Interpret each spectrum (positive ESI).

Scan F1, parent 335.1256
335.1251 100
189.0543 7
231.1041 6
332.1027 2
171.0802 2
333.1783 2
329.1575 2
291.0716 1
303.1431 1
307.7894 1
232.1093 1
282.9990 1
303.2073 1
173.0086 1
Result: Ion formula C19H20NaO4+; adduct and structure open. This ion alone may not settle the call. RT 7.1 min.

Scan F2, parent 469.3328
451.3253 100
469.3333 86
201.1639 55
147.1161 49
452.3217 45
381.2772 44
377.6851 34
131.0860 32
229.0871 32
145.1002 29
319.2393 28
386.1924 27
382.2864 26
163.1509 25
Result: Best ion formula, uncertain: C30H45O4+. RT 7.3 min.

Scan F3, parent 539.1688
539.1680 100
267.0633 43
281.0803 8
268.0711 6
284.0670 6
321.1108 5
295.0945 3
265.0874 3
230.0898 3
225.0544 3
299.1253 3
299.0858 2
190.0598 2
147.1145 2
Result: Ion C30H28NaO8+, likely [M+Na]+ of C30H28O8; structure open. This scan alone may not settle the call. (p = 0.90). RT 7.4 min.
Peaks:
225.0544 C14H9O3+
539.1680 C30H28NaO8+ (precursor)

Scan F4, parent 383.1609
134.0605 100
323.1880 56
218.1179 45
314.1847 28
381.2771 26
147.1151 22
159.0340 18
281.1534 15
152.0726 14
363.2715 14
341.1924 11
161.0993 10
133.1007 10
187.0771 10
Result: Best ion formula, uncertain: C21H23N2O5+. This scan alone may not settle the call. RT 7.3 min.

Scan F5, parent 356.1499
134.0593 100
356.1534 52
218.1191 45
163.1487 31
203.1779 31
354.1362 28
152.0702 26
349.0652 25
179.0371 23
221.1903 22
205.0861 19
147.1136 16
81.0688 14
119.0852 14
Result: Low-mass fragments fit 163.1487 C12H19+, 119.0852 C9H11+. No confident formula. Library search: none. RT 7.1 min.

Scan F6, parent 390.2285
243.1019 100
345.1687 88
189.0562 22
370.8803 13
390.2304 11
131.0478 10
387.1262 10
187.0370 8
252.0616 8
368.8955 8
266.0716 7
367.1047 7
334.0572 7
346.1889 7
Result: Best ion formula, uncertain: C22H32NO5+. (p = 0.57). RT 7.2 min.
Peaks:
131.0478 C9H7O+
243.1019 C15H15O3+ (C7H17NO2 lost)
345.1687 C20H25O5+ (C2H7N lost)
390.2304 C22H32NO5+ (precursor)

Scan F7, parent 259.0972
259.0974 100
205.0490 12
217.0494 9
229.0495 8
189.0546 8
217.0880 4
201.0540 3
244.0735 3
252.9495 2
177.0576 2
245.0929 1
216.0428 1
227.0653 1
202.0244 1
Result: Ion C15H15O4+, likely [M+H]+ of C15H14O4; structure open. (p = 0.73). RT 7.3 min.
Peaks:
189.0546 C11H9O3+ (C4H6O lost)
201.0540 C12H9O3+ (C3H6O lost)
205.0490 C11H9O4+ (C4H6 lost)
217.0494 C12H9O4+ (C3H6 lost)
229.0495 C13H9O4+ (C2H6 lost)
259.0974 C15H15O4+ (precursor)

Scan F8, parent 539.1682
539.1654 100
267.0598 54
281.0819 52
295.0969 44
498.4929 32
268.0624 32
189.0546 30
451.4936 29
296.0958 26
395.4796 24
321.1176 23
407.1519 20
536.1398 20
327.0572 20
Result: Ion formula C30H28NaO8+; adduct and structure open. This scan alone may not settle the call. Some main peaks are unassigned, so the spectrum may be mixed. RT 7.2 min.

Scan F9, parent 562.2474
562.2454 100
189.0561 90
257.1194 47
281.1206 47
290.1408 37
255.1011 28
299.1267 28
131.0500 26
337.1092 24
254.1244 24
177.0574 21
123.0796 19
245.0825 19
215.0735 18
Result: Tentative formulas, best first: C29H40NO8S+, score 0.18. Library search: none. RT 7.2 min.

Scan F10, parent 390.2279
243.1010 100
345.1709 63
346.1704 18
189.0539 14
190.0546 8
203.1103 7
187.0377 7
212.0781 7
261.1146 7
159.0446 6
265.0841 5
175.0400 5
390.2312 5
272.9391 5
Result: Best ion formula, uncertain: C22H32NO5+. (p = 0.57). RT 7.2 min.
Peaks:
159.0446 C10H7O2+
175.0400 C10H7O3+
187.0377 C11H7O3+
189.0539 C11H9O3+
243.1010 C15H15O3+ (C7H17NO2 lost)
345.1709 C20H25O5+ (C2H7N lost)
390.2312 C22H32NO5+ (precursor)

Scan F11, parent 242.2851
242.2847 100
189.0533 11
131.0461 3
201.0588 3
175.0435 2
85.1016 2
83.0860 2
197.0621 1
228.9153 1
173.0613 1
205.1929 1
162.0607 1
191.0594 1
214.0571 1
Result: Ion formula C16H36N+; adduct and structure open. This scan alone may not settle the call. RT 7.4 min.

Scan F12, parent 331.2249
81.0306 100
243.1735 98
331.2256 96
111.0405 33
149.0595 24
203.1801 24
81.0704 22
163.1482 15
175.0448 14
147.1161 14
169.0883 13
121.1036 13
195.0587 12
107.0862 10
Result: Best ion formula, uncertain: C19H32NaO3+. Likely class: Prenol lipids. (p = 0.71). RT 7.4 min.
Chance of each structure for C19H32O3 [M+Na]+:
CC1=CC2C(CC1OC(=O)C(C)C)C(C)CCC2C(C)(C)O: 0.22
something else: 0.78
Peaks:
81.0306 C3H6NaO+
81.0704 C6H9+
107.0862 C8H11+
111.0405 C4H8NaO2+
147.1161 C11H15+ (C8H17NaO3 lost)
149.0595 C9H9O2+ (C10H23NaO lost)
163.1482 C12H19+ (C7H13NaO3 lost)
203.1801 C15H23+ (C4H9NaO3 lost)
331.2256 C19H32NaO3+ (precursor)

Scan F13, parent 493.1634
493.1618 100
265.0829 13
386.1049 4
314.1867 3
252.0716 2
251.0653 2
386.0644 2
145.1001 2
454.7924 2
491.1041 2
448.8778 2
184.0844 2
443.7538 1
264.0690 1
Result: Best ion formula, uncertain: C29H26NaO6+. This ion alone may not settle the call. RT 7.4 min.

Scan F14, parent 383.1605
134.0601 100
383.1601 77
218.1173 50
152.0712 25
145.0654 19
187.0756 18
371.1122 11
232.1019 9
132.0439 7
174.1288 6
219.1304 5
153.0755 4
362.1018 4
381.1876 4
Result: Ion C21H23N2O5+, likely [M+H]+ of C21H22N2O5; structure open. (p = 0.89). RT 7.1 min.
Peaks:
132.0439 C8H6NO+
134.0601 C8H8NO+
145.0654 C10H9O+
152.0712 C8H10NO2+
174.1288 C12H16N+
187.0756 C12H11O2+ (C9H12N2O3 lost)
218.1173 C13H16NO2+ (C8H7NO3 lost)
383.1601 C21H23N2O5+ (precursor)

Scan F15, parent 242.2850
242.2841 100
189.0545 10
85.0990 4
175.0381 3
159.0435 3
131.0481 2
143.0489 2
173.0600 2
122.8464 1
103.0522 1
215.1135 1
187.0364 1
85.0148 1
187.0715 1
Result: Ion formula C16H36N+; adduct and structure open. This scan alone may not settle the call. RT 7.4 min.

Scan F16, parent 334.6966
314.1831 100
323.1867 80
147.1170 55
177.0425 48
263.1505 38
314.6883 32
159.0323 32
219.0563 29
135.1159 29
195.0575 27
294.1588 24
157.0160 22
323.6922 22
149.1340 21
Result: Mass differences fit HF to 314.6883. No confident formula. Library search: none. RT 7.3 min.

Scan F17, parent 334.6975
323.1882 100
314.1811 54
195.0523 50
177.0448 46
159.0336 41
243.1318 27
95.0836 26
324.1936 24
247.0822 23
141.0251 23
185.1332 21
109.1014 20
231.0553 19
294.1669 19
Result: Low-mass fragments fit 109.1014 C8H13+. No confident formula. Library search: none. RT 7.3 min.

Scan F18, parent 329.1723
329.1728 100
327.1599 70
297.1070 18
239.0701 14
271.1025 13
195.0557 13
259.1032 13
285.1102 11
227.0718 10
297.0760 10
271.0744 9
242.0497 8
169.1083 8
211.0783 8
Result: Best ion formula, uncertain: C20H25O4+. This scan alone may not settle the call. RT 7.4 min.

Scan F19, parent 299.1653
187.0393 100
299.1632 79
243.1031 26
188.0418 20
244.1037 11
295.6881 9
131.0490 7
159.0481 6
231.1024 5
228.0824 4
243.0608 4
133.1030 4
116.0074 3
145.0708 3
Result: Ion C19H23O3+, likely [M+H]+ of C19H22O3; structure open. This scan alone may not settle the call. (p = 0.77). RT 7.3 min.
Chance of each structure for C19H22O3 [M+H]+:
7-hydroxy-6,8-bis(3-methylbut-2-enyl)chromen-2-one, CC(C)=CCc1cc2ccc(=O)oc2c(CC=C(C)C)c1O: 0.15
Balsamiferone, CC(C)=CCc1cc2cc(CC=C(C)C)c(=O)oc2cc1O: 0.05
something else: 0.80
Peaks:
131.0490 C9H7O+ (C10H16O2 lost)
187.0393 C11H7O3+ (C8H16 lost)
231.1024 C14H15O3+ (C5H8 lost)
243.1031 C15H15O3+ (C4H8 lost)
299.1632 C19H23O3+ (precursor)

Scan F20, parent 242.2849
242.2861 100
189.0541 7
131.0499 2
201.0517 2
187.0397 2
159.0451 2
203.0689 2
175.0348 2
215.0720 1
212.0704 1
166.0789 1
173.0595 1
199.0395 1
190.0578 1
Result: Ion formula C16H36N+; adduct and structure open. This scan alone may not settle the call. RT 7.4 min.

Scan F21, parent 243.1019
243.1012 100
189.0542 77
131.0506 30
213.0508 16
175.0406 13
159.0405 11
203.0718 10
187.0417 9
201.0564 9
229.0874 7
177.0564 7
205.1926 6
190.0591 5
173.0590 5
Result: Ion formula C15H15O3+; adduct and structure open. This scan alone may not settle the call. RT 7.1 min.

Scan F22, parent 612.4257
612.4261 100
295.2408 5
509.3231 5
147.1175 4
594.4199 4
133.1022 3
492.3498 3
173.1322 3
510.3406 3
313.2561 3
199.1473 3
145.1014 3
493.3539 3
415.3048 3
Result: Best ion formula, uncertain: C37H58NO6+. (p = 0.57). RT 7.3 min.
Peaks:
133.1022 C10H13+
145.1014 C11H13+
147.1175 C11H15+
173.1322 C13H17+
199.1473 C15H19+
295.2408 C22H31+
415.3048 C23H43O6+ (C14H15N lost)
492.3498 C32H46NO3+ (C5H12O3 lost)
493.3539 C29H49O6+ (C8H9N lost)
509.3231 C32H45O5+ (C5H13NO lost)
612.4261 C37H58NO6+ (precursor)

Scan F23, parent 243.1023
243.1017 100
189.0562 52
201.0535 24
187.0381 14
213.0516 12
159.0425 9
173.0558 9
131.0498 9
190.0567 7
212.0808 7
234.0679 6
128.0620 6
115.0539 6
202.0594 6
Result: Ion formula C15H15O3+; adduct and structure open. This scan alone may not settle the call. RT 7.0 min.

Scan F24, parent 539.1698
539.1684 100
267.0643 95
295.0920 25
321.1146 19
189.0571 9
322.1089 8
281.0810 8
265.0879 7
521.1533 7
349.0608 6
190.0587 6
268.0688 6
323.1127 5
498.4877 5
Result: Ion C30H28NaO8+, likely [M+Na]+ of C30H28O8; structure open. This scan alone may not settle the call. (p = 0.90). RT 7.2 min.
Peaks:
281.0810 C17H13O4+
295.0920 C16H16NaO4+
323.1127 C16H19O7+
521.1533 C30H26NaO7+ (H2O lost)
539.1684 C30H28NaO8+ (precursor)

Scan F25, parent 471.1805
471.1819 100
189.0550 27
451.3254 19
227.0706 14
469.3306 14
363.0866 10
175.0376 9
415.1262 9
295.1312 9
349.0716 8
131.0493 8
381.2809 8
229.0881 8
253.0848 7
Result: Ion C29H27O6+, likely [M+H]+ of C29H26O6; structure open. This scan alone may not settle the call. (p = 0.79). RT 7.4 min.
Peaks:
131.0493 C9H7O+
175.0376 C10H7O3+
189.0550 C11H9O3+
227.0706 C14H11O3+
253.0848 C16H13O3+
295.1312 C19H19O3+ (C10H8O3 lost)
349.0716 C20H13O6+ (C9H14 lost)
363.0866 C21H15O6+ (C8H12 lost)
471.1819 C29H27O6+ (precursor)

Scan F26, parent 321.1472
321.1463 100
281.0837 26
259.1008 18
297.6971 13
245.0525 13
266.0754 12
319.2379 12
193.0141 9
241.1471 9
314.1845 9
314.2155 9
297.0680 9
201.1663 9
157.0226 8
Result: Best ion formula, uncertain: C19H22NaO3+. This ion alone may not settle the call. RT 7.3 min.

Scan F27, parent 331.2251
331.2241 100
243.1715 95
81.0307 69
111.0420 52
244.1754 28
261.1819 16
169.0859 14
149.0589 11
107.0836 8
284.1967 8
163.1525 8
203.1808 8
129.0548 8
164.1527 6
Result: Best ion formula, uncertain: C19H32NaO3+. Likely class: Prenol lipids. (p = 0.71). RT 7.5 min.
Chance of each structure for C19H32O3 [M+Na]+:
CC1=CC2C(CC1OC(=O)C(C)C)C(C)CCC2C(C)(C)O: 0.23
something else: 0.77
Peaks:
81.0307 C3H6NaO+
111.0420 C4H8NaO2+
129.0548 C6H9O3+
149.0589 C9H9O2+ (C10H23NaO lost)
169.0859 C9H13O3+ (C10H19Na lost)
203.1808 C15H23+ (C4H9NaO3 lost)
243.1715 C15H24NaO+ (C4H8O2 lost)
261.1819 C15H26NaO2+ (C4H6O lost)
331.2241 C19H32NaO3+ (precursor)

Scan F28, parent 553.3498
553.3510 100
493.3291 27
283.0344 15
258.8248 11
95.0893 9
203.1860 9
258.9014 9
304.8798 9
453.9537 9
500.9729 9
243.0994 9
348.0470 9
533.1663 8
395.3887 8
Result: Best ion formula, uncertain: C32H50NaO6+. This scan alone may not settle the call. RT 7.2 min.

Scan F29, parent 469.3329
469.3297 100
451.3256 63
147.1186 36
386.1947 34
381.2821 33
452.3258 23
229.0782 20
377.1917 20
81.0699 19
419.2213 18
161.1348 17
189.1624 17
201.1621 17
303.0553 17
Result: Best ion formula, uncertain: C30H45O4+. RT 7.4 min.

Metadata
Sample origin: Citrus sinensis
Mass spectrometer: maXis 4G
Preparation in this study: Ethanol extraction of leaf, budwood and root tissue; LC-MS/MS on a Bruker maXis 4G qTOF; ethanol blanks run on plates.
Sample metadata: health: Sick; genotype: rootstock Sour Orange; material: Roots; setting: orchard grove; strain: Parson Brown scion; extract: ethanol; disease rating: 4.5
Project: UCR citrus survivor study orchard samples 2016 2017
